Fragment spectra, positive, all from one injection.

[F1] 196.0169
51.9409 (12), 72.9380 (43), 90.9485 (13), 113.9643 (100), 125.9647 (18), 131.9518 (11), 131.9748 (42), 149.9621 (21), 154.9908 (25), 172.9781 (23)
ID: Likely inorganic or metal-containing ion. Elutes at 5.9 min.

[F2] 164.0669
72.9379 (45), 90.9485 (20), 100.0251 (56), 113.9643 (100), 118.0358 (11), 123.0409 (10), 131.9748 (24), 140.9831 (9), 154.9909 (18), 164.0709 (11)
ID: Formula: undetermined. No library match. Elutes at 6.0 min.

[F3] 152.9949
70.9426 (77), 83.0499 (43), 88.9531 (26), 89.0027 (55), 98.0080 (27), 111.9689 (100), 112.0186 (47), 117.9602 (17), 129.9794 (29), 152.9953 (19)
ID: Likely inorganic or metal-containing ion. A better scan would help confirm this. Elutes at 6.0 min.

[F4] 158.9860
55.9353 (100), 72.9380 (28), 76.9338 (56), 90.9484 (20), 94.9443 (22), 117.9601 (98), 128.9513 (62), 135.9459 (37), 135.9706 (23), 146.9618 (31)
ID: Likely inorganic or metal-containing ion. Elutes at 6.0 min.

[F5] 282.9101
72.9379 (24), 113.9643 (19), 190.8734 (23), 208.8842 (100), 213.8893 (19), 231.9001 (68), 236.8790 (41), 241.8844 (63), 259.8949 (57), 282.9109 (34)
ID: Likely inorganic or metal-containing ion. Elutes at 6.0 min.

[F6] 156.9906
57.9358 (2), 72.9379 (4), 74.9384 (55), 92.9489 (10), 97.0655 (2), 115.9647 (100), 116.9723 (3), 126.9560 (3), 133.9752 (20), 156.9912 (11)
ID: Likely inorganic or metal-containing ion. Elutes at 6.0 min.

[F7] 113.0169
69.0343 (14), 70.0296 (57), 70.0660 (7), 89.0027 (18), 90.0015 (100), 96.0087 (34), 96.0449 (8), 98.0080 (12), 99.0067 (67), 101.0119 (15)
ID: Formula: undetermined. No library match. Elutes at 6.0 min.

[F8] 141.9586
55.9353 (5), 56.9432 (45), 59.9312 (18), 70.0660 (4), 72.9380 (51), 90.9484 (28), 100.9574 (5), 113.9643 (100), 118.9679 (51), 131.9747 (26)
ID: Likely inorganic or metal-containing ion. Elutes at 6.0 min.

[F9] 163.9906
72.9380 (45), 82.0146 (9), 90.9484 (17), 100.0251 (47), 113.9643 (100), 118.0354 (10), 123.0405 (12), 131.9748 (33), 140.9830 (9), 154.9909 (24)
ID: Likely iron adduct ion: FeC5H6N3+. Elutes at 6.0 min.

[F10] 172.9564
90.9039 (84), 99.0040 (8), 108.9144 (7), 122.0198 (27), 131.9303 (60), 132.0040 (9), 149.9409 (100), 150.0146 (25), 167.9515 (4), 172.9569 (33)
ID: Likely inorganic or metal-containing ion. Elutes at 6.0 min.

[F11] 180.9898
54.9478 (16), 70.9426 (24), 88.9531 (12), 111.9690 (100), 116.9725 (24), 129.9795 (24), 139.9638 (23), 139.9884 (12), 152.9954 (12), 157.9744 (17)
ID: Likely inorganic or metal-containing ion. Elutes at 6.0 min.

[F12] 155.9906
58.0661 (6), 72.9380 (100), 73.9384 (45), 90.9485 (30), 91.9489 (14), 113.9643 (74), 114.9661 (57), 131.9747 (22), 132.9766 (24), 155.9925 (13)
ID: Likely inorganic or metal-containing ion. Elutes at 6.0 min.

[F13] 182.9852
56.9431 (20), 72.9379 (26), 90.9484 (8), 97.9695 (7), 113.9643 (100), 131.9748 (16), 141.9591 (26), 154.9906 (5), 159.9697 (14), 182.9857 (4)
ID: Likely inorganic or metal-containing ion. Elutes at 6.0 min.

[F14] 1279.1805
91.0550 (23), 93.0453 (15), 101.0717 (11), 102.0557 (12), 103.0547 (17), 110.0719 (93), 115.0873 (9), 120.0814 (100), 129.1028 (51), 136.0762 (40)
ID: Low-mass fragments fit 129.1028 C6H13N2O+, 120.0814 C8H10N+, 115.0873 C5H11N2O+, 110.0719 C5H8N3+, 103.0547 C8H7+, 102.0557 C4H8NO2+, 101.0717 C4H9N2O+, 93.0453 C5H5N2+, 91.0550 C7H7+. Formula: undetermined. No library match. Elutes at 6.0 min.

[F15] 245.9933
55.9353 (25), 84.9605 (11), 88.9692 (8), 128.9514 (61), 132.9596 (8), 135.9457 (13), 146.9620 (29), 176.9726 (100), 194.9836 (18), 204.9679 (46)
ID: Likely inorganic or metal-containing ion. Elutes at 6.1 min.

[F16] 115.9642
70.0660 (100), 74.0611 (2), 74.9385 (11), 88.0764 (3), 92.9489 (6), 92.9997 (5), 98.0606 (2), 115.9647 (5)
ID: Likely nickel adduct ion: NiC2H4NO+. A better scan would help confirm this. Elutes at 6.1 min.

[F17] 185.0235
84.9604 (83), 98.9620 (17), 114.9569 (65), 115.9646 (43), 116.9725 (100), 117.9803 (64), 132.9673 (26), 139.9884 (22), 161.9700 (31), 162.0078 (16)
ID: Likely inorganic or metal-containing ion. Elutes at 6.1 min.

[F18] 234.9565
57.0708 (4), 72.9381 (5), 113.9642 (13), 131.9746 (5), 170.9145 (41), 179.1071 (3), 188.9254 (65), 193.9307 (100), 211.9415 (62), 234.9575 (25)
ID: Likely inorganic or metal-containing ion. Elutes at 6.1 min.

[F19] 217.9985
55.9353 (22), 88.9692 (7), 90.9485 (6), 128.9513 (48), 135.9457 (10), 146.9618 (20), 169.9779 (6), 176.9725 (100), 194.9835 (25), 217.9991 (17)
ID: Likely inorganic or metal-containing ion. Elutes at 6.1 min.

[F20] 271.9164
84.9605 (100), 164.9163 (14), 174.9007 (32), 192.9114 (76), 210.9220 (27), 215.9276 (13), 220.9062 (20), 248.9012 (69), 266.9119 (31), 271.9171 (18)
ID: Likely inorganic or metal-containing ion. Elutes at 6.1 min.

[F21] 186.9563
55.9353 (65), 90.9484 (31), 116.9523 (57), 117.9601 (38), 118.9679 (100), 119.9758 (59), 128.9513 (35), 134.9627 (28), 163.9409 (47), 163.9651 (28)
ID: Likely inorganic or metal-containing ion. Elutes at 6.1 min.

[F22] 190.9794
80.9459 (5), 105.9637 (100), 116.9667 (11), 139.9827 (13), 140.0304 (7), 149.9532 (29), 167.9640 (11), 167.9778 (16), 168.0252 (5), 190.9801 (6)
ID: Likely inorganic or metal-containing ion. Elutes at 6.1 min.

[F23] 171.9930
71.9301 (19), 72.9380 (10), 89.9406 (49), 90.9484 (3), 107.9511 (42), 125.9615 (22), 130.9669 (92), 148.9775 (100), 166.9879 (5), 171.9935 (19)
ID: Likely inorganic or metal-containing ion. Elutes at 6.1 min.

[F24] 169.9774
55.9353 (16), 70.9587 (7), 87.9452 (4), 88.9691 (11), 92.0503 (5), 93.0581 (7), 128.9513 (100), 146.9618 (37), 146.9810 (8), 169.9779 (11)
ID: Likely inorganic or metal-containing ion. Elutes at 6.1 min.

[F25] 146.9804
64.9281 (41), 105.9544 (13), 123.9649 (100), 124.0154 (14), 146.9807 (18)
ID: Likely inorganic or metal-containing ion. Elutes at 6.1 min.

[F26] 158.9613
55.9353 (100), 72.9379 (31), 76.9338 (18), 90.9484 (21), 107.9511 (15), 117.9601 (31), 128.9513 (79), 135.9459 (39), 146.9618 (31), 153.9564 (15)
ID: Likely inorganic or metal-containing ion. Elutes at 6.2 min.

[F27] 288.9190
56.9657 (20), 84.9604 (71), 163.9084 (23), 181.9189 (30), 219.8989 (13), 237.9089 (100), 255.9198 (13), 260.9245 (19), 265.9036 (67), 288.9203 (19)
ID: Likely inorganic or metal-containing ion. Elutes at 6.2 min.

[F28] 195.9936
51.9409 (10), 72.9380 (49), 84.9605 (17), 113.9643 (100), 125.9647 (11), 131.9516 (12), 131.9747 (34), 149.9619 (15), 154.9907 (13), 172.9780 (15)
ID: Likely inorganic or metal-containing ion. Elutes at 6.2 min.

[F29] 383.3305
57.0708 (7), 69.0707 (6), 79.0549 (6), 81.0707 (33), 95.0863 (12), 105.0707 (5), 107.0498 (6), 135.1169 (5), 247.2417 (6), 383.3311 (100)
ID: [M+H]+ of C27H42O; a weak lead is 3,5-cholestadien-7-one, CC(C)CCCC(C)C1CCC2C3C(=O)C=C4C=CCCC4(C)C3CCC12C or something close to it. Likely class: Steroids and steroid derivatives. Elutes at 6.2 min.
Annotated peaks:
m/z 57.0708 C4H9+
m/z 69.0707 C5H9+
m/z 79.0549 C6H7+
m/z 81.0707 C6H9+
m/z 95.0863 C7H11+
m/z 105.0707 C8H9+
m/z 107.0498 C7H7O+
m/z 135.1169 C10H15+
m/z 383.3311 C27H43O+ precursor
Chance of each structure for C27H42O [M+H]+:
3,5-cholestadien-7-one, CC(C)CCCC(C)C1CCC2C3C(=O)C=C4C=CCCC4(C)C3CCC12C 0.30
CC(C)CCCC(C)C1CCC2C3=CC=C4CC(=O)CCC4(C)C3CCC21C 0.20
CC(C)CCCC(C)C1CCC2C3=CC(=O)C4CC=CCC4(C)C3CCC21C 0.06
something else 0.44

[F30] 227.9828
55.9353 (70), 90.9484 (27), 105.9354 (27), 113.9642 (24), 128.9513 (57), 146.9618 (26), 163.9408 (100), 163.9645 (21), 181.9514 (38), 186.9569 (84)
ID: Likely inorganic or metal-containing ion. Elutes at 6.2 min.

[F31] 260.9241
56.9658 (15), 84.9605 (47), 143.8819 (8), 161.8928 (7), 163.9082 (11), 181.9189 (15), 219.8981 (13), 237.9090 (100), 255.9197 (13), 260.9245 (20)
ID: Likely inorganic or metal-containing ion. Elutes at 6.2 min.

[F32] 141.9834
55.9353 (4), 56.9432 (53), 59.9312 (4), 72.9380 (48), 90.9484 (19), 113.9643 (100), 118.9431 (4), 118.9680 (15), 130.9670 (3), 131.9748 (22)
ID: Likely inorganic or metal-containing ion. Elutes at 6.2 min.

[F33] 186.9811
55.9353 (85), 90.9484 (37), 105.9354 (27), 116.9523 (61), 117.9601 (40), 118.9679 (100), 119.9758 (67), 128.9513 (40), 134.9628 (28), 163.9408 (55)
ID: Likely inorganic or metal-containing ion. Elutes at 6.2 min.

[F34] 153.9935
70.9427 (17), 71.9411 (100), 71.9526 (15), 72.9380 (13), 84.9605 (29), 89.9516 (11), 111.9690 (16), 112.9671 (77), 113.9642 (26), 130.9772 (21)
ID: Likely inorganic or metal-containing ion. Elutes at 6.2 min.

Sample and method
Sample origin: Mus musculus
Instrument: Q Exactive Plus
Study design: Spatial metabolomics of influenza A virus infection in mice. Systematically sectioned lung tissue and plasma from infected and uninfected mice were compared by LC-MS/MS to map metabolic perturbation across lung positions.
Treatment: uninfected control
Latitude and longitude as deposited: 35.19 N, 97.44 W
Health: healthy
Material: lung tissue
Extract: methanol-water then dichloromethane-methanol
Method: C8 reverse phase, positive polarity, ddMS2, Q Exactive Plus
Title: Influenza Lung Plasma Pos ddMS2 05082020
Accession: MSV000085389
